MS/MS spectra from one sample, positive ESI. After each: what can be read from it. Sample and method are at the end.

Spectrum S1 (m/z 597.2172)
+++ (over 30%):
167.0701 [C9H11O3+] 181.0493 [C9H9O4+] 233.0809 [C13H13O4+] 417.1539 [C22H25O8+]
++ (10 to 30%):
107.0491 [C7H7O+] 221.0809 [C12H13O4+]
+ (up to 10%):
187.0747 [C12H11O2+] 201.0538 [C12H9O3+] 205.0858 [C12H13O3+] 235.0968 [C13H15O4+] 251.0912 [C13H15O5+] 263.0911 [C14H15O5+] 399.1429 [C22H23O7+] 507.2757
Annotation: [M+H]+ of C28H36O14; a weak lead is COc1cc(C(=O)C2COC(c3cc(OC)c(OC4OC(CO)C(O)C(O)C4O)c(OC)c3)C2CO)cc(OC)c1O or something close to it. Likely class: Lignan glycosides. (p = 0.51). RT 179 s.

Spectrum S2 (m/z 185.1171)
+++ (over 30%):
85.0648 [C5H9O+] 99.0803 [C6H11O+] 107.0854 [C8H11+] 109.0649 [C7H9O+] 121.1012 125.0597 [C7H9O2+] 125.0959 139.1116 [C9H15O+] 153.0546 154.0621 157.1012 167.1067 [C10H15O2+] 170.1089
++ (10 to 30%):
95.0855 [C7H11+]
Annotation: Likely formula C10H16O3 ([M+H]+, ion C10H17O3+). (p = 0.80). RT 182 s.

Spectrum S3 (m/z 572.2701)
+++ (over 30%):
167.0701 [C9H11O3+]
++ (10 to 30%):
163.0752 [C10H11O2+] 181.0853 [C10H13O3+] 193.0857 [C11H13O3+] 355.1531 405.1907 [C22H29O7+]
+ (up to 10%):
107.0491 [C7H7O+] 131.0484 133.0650 161.0594 [C10H9O2+] 177.0911 [C11H13O2+] 178.0948 187.0755 387.1789
Annotation: [M+NH4]+ of C27H38O12; a weak lead is Ssioriside, COc1cc(CC(CO)C(COC2OCC(O)C(O)C2O)Cc2cc(OC)c(O)c(OC)c2)cc(OC)c1O or something close to it. Likely class: Lignan glycosides. (p = 0.69). RT 183 s.
Structure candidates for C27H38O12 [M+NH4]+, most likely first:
  Ssioriside, COc1cc(CC(CO)C(COC2OCC(O)C(O)C2O)Cc2cc(OC)c(O)c(OC)c2)cc(OC)c1O 0.69
  not listed 0.31

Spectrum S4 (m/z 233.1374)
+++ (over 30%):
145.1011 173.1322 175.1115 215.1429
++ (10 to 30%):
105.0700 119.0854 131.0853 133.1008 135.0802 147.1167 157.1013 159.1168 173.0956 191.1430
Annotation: The ion is C11H21O5+. This ion alone may not settle the call. RT 183 s.

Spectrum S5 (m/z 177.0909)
+++ (over 30%):
177.0909 [C11H13O2+ precursor]
++ (10 to 30%):
159.1167
+ (up to 10%):
91.0542 [C7H7+] 93.0698 [C7H9+] 107.0855 [C8H11+] 117.0697 [C9H9+] 119.0854 [C9H11+] 121.0647 [C8H9O+] 131.0854 [C10H11+] 133.1010 [C10H13+] 135.1166 145.0283 149.0596 [C9H9O2+] 162.0674 [C10H10O2+•]
Annotation: The ion is C11H13O2+. (p = 1.00). RT 185 s.
Structure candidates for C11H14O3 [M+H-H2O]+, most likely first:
  Methoxyeugenol, C=CCc1cc(OC)c(O)c(OC)c1 0.15
  Zingerone, COc1cc(CCC(C)=O)ccc1O 0.06
  not listed 0.79

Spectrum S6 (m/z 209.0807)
+++ (over 30%):
121.0647 [C8H9O+] 145.0283 [C9H5O2+] 149.0596 [C9H9O2+] 177.0545 [C10H9O3+] 191.0701 [C11H11O3+] 209.0807 [C11H13O4+ precursor]
++ (10 to 30%):
91.0542 [C7H7+] 93.0698 [C7H9+] 103.0542 [C8H7+] 117.0333 [C8H5O+] 131.0490 [C9H7O+] 153.0545 [C8H9O3+] 163.0752 [C10H11O2+] 181.0857 [C10H13O3+]
Annotation: [M+H]+ of C11H12O4; best candidate, uncertain: Sinapaldehyde, COc1cc(C=CC=O)cc(OC)c1O. (p = 0.64). RT 185 s.
Structure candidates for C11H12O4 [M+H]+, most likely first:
  Sinapaldehyde, COc1cc(C=CC=O)cc(OC)c1O 0.64
  6,8-dimethoxy-2H-chromen-7-ol, COc1cc2c(c(OC)c1O)OCC=C2 0.05
  C=CCC1=CC(=O)C(OC)=C(OC)C1=O (in silico) 0.03
  not listed 0.28

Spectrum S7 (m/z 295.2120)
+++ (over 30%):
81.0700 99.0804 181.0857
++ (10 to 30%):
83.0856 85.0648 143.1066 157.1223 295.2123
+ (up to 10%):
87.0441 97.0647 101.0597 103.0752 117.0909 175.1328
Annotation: By mass alone: 117.0909 C6H13O2+, 103.0752 C5H11O2+, 87.0441 C4H7O2+, 85.0648 C5H9O+, 83.0856 C6H11+, 81.0700 C6H9+. No confident formula. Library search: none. RT 186 s.

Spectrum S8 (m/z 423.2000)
+++ (over 30%):
167.0702 [C9H11O3+]
++ (10 to 30%):
163.0752 [C10H11O2+] 193.0857 [C11H13O3+]
+ (up to 10%):
105.0698 107.0490 [C7H7O+] 131.0490 [C9H7O+] 133.0646 [C9H9O+] 151.0754 161.0596 [C10H9O2+] 181.0858 [C10H13O3+] 187.0752 201.0907 233.1173 405.1856
Annotation: [M+H]+ of C22H30O8; best candidate, uncertain: 5,5'-Dimethoxysecoisolariciresinol, COc1cc(CC(CO)C(CO)Cc2cc(OC)c(O)c(OC)c2)cc(OC)c1O. Likely class: Dibenzylbutane lignans. (p = 0.56). RT 187 s.
Structure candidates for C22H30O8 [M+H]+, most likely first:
  5,5'-Dimethoxysecoisolariciresinol, COc1cc(CC(CO)C(CO)Cc2cc(OC)c(O)c(OC)c2)cc(OC)c1O 0.56
  COc1cc(CC(O)C(O)CC(O)CCc2cc(OC)c(O)c(OC)c2)ccc1O 0.04
  not listed 0.40

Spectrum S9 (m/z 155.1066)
+++ (over 30%):
95.0855 [C7H11+] 98.9841 109.1012 [C8H13+]
++ (10 to 30%):
85.0285 [C4H5O2+] 93.0699 [C7H9+] 95.0491 [C6H7O+] 99.0440 [C5H7O2+] 99.0804 [C6H11O+] 113.9636 119.0854 [C9H11+] 123.0439 137.0958 [C9H13O+] 155.1064 [C9H15O2+ precursor]
+ (up to 10%):
109.0647 [C7H9O+]
Annotation: Likely formula C9H14O2 ([M+H]+, ion C9H15O2+). (p = 0.84). RT 187 s.

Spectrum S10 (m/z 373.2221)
+++ (over 30%):
95.0854 [C7H11+] 109.1012 [C8H13+] 119.0857 [C9H11+] 135.1168 [C10H15+] 175.1481 [C13H19+] 193.1585 [C13H21O+] 211.1691 [C13H23O2+]
++ (10 to 30%):
81.0698 [C6H9+] 107.0855 [C8H11+] 121.1011 123.0801 [C8H11O+] 133.1011 [C10H13+] 137.0961 [C9H13O+] 151.1481 [C11H19+]
Annotation: Likely formula C19H32O7 ([M+H]+, ion C19H33O7+). Likely class: Fatty Acyls. (p = 0.96). RT 187 s.
Structure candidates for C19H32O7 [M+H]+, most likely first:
  CC1=CC(=O)CC(C)(C)C1CCC(C)OC1OC(CO)C(O)C(O)C1O 0.12
  not listed 0.88

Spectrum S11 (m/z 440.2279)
+++ (over 30%):
167.0702 [C9H11O3+]
++ (10 to 30%):
163.0752 [C10H11O2+] 193.0858 [C11H13O3+]
+ (up to 10%):
107.0492 131.0490 [C9H7O+] 133.0647 151.0752 161.0599 [C10H9O2+] 181.0858 [C10H13O3+] 233.1172 323.1276 355.1535 [C21H23O5+] 387.1804 405.1913 [C22H29O7+]
Annotation: [M+NH4]+ of C22H30O8; best candidate, uncertain: 5,5'-Dimethoxysecoisolariciresinol, COc1cc(CC(CO)C(CO)Cc2cc(OC)c(O)c(OC)c2)cc(OC)c1O. Likely class: Dibenzylbutane lignans. (p = 0.54). RT 187 s.
Structure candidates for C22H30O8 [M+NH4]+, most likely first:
  5,5'-Dimethoxysecoisolariciresinol, COc1cc(CC(CO)C(CO)Cc2cc(OC)c(O)c(OC)c2)cc(OC)c1O 0.54
  not listed 0.46

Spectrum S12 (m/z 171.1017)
+++ (over 30%):
97.1010 [C7H13+] 107.0853 [C8H11+] 111.0803 [C7H11O+] 125.0960 139.0388 143.0857 153.0909 [C9H13O2+] 156.0933
++ (10 to 30%):
79.0544 [C6H7+] 83.0855 [C6H11+] 95.0491 [C6H7O+] 99.0439 [C5H7O2+] 111.0438 [C6H7O2+] 129.0696
Annotation: Likely formula C9H14O3 ([M+H]+, ion C9H15O3+). (p = 0.86). RT 189 s.

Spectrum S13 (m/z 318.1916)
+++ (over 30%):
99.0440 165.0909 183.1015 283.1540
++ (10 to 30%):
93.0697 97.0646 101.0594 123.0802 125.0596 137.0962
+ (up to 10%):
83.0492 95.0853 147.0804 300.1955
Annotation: Mass differences fit H2O + NH3 to 283.1540. Tentative formulas, best first: C15H28NO6+, score 0.55. If C15H28NO6+: fragment formulas: 283.1540 C15H23O5+, 183.1015 C10H15O3+, 165.0909 C10H13O2+, 147.0804 C10H11O+, 137.0962 C9H13O+, 125.0596 C7H9O2+, 123.0802 C8H11O+, 101.0594 C5H9O2+, 99.0440 C5H7O2+, 97.0646 C6H9O+, 95.0853 C7H11+, 93.0697 C7H9+, 83.0492 C5H7O+. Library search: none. RT 189 s.

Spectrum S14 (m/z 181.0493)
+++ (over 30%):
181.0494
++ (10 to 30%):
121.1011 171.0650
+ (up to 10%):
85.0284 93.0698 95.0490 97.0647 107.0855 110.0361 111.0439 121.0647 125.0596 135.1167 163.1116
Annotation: The ion is C9H9O4+. RT 190 s.

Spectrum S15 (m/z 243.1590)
+++ (over 30%):
133.1010 [C10H13+] 161.0960 [C11H13O+] 179.1064 [C11H15O2+] 207.1013 225.1111
++ (10 to 30%):
81.0700 [C6H9+] 93.0698 [C7H9+] 95.0854 [C7H11+] 97.0647 [C6H9O+] 99.0804 [C6H11O+] 119.0854 [C9H11+] 183.1376 [C11H19O2+] 189.0908 197.1171 [C11H17O3+]
Annotation: Likely formula C13H22O4 ([M+H]+, ion C13H23O4+). (p = 0.81). RT 191 s.

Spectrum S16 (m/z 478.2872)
+++ (over 30%):
143.1178 [C7H15N2O+] 186.1235 [C8H16N3O2+] 231.1338 [C10H19N2O4+] 311.2075 [C15H27N4O3+]
++ (10 to 30%):
126.0911 [C7H12NO+] 187.1434 [C9H19N2O2+] 205.1544 [C9H21N2O3+] 213.1230 [C10H17N2O3+] 248.1602 [C10H22N3O4+] 373.2448 [C17H33N4O5+]
+ (up to 10%):
98.0965 [C6H12N+] 100.1121 [C6H14N+] 329.2557 435.2812 [C19H39N4O7+]
Annotation: Likely formula C20H39N5O8 ([M+H]+, ion C20H40N5O8+). (p = 0.73). RT 191 s.

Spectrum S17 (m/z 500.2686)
+++ (over 30%):
270.1422 [C10H21N3NaO4+] 457.2631 [C19H38N4NaO7+] 500.2675 [C20H39N5NaO8+ precursor]
++ (10 to 30%):
253.1156 [C10H18N2NaO4+]
+ (up to 10%):
227.1371 395.2213
Annotation: Best ion formula, uncertain: C20H39N5NaO8+. (p = 0.66). RT 191 s.

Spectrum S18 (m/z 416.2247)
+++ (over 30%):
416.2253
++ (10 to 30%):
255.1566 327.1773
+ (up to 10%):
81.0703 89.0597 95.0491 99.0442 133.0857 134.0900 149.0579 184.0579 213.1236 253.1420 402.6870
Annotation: By mass alone: 133.0857 C6H13O3+, 99.0442 C5H7O2+, 89.0597 C4H9O2+. Tentative formulas, best first: C18H35NNaO8+, score 0.46. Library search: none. RT 192 s.

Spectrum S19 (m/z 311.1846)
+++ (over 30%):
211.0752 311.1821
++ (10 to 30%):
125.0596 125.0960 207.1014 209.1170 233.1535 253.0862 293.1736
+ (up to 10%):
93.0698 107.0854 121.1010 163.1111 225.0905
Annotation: Reads as calcium adduct ion (CaC11H31N2O5+). (p = 0.59). RT 193 s.

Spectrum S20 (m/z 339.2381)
+++ (over 30%):
81.0700 [C6H9+] 85.0648 [C5H9O+] 89.0597 [C4H9O2+] 99.0804 [C6H11O+]
++ (10 to 30%):
87.0441 [C4H7O2+] 103.0753 [C5H11O2+] 143.1065 [C8H15O2+] 157.1222 [C9H17O2+] 339.2382 [C16H35O7+ precursor]
+ (up to 10%):
83.0856 [C6H11+] 107.0702 [C4H11O3+] 117.0909 [C6H13O2+] 147.1014 [C7H15O3+] 175.1328 [C9H19O3+]
Annotation: Likely formula C16H34O7 ([M+H]+, ion C16H35O7+). This scan alone may not settle the call. (p = 0.83). RT 193 s.

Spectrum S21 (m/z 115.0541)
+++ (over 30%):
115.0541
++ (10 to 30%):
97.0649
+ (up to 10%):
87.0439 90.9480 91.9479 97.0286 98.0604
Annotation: Best ion formula, uncertain: C9H7+. This ion alone may not settle the call. RT 194 s.

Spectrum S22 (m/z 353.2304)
+++ (over 30%):
353.2299 [C18H34NaO5+ precursor]
++ (10 to 30%):
335.2188 [C18H32NaO4+]
+ (up to 10%):
93.0698 [C7H9+] 99.0439 [C5H7O2+] 107.0852 [C8H11+] 109.0645 [C7H9O+] 111.0806 [C7H11O+] 133.1006 [C10H13+] 237.1100 [C11H18NaO4+] 307.1523 335.1827
Annotation: A weak lead: FA 18:1;O3, C18H34O5, [M+Na]+. (p = 0.57). RT 195 s.

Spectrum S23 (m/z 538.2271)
+++ (over 30%):
137.0596 [C8H9O2+] 341.1380 [C20H21O5+]
++ (10 to 30%):
163.0751 [C10H11O2+] 291.1012 [C19H15O3+] 323.1282 359.1484 [C20H23O6+]
+ (up to 10%):
85.0285 [C4H5O2+] 89.0598 131.0489 [C9H7O+] 177.0545 [C10H9O3+] 223.0959 263.1066 [C18H15O2+] 295.1327 305.1190
Annotation: [M+NH4]+ of C26H32O11; a weak lead is Matairesinoside, COc1cc(CC2COC(=O)C2Cc2ccc(OC3OC(CO)C(O)C(O)C3O)c(OC)c2)ccc1O or something close to it. Likely class: Lignan glycosides. (p = 0.52). RT 195 s.
Structure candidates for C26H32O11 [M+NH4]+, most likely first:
  Matairesinoside, COc1cc(CC2COC(=O)C2Cc2ccc(OC3OC(CO)C(O)C(O)C3O)c(OC)c2)ccc1O 0.52
  Styraxlignolide d, COc1cc(CC2C(=O)OCC2Cc2ccc(OC3OC(CO)C(O)C(O)C3O)c(OC)c2)ccc1O 0.08
  not listed 0.40

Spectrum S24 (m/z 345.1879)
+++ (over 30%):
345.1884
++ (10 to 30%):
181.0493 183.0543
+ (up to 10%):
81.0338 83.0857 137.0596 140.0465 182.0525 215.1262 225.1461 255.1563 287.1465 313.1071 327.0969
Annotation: Best ion formula, uncertain: C15H30NaO7+. This spectrum alone may not be enough to confirm it. RT 196 s.

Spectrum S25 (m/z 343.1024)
+++ (over 30%):
181.0494 [C9H9O4+]
++ (10 to 30%):
81.0336 [C5H5O+] 325.0916 [C15H17O8+]
+ (up to 10%):
85.0284 [C4H5O2+] 109.0283 [C6H5O2+] 140.0466 155.0702 [C8H11O3+] 171.0651 199.0598
Annotation: [M+H-H2O]+ of C15H20O10; a weak lead is COc1cc(C(=O)OCC2OC(O)C(O)C(O)C2O)cc(OC)c1O or something close to it. Likely class: Tannins. (p = 0.59). RT 196 s.
Structure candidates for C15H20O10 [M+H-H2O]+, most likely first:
  COc1cc(C(=O)OCC2OC(O)C(O)C(O)C2O)cc(OC)c1O 0.59
  Benzoic acid + 1O, 2MeO, O-Hex, COc1cc(C(=O)OC2OC(CO)C(O)C(O)C2O)cc(OC)c1O 0.05
  not listed 0.36

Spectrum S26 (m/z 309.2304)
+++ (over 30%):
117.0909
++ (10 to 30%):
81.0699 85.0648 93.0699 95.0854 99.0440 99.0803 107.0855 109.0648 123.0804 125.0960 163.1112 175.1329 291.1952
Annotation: By mass alone: 117.0909 C6H13O2+, 109.0648 C7H9O+, 107.0855 C8H11+, 99.0803 C6H11O+, 99.0440 C5H7O2+, 95.0854 C7H11+, 93.0699 C7H9+, 85.0648 C5H9O+, 81.0699 C6H9+. No confident formula. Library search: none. RT 196 s.

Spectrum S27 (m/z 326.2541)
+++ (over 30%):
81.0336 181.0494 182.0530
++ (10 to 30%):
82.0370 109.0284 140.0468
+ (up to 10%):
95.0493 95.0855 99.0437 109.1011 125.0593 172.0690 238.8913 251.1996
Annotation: By mass alone: 125.0593 C7H9O2+, 109.1011 C8H13+, 109.0284 C6H5O2+, 99.0437 C5H7O2+, 95.0855 C7H11+, 95.0493 C6H7O+, 81.0336 C5H5O+. No confident formula. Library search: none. RT 196 s.

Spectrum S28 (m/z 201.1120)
+++ (over 30%):
109.0648 [C7H9O+] 137.0596 [C8H9O2+]
++ (10 to 30%):
81.0701 [C6H9+] 145.1013 159.1168
+ (up to 10%):
95.0854 [C7H11+] 105.0697 [C8H9+] 111.0439 [C6H7O2+] 127.0753 [C7H11O2+] 131.0856 138.0996 143.0854 155.0701 [C8H11O3+] 173.1328
Annotation: Likely formula C10H16O4 ([M+H]+, ion C10H17O4+). (p = 0.84). RT 199 s.

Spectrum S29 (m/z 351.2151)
+++ (over 30%):
351.2144 [C18H32NaO5+ precursor]
++ (10 to 30%):
293.1718 [C15H26NaO4+]
+ (up to 10%):
95.0855 [C7H11+] 99.0438 [C5H7O2+] 99.0805 [C6H11O+] 107.0854 [C8H11+] 125.0962 135.0800 [C9H11O+] 149.0962 [C10H13O+] 167.0682 [C7H12NaO3+] 207.1354 [C11H20NaO2+] 315.1951 333.1673 333.2040 [C18H30NaO4+]
Annotation: Likely formula C18H32O5 ([M+Na]+, ion C18H32NaO5+). This scan alone may not settle the call. (p = 0.90). RT 199 s.

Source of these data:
Organism listed for the study: Homo sapiens
Mass spectrometer: Q Exactive
Study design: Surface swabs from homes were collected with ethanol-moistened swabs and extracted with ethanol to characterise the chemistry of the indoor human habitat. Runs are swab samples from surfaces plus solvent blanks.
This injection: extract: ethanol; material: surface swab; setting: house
Title: Homechem LCMS data
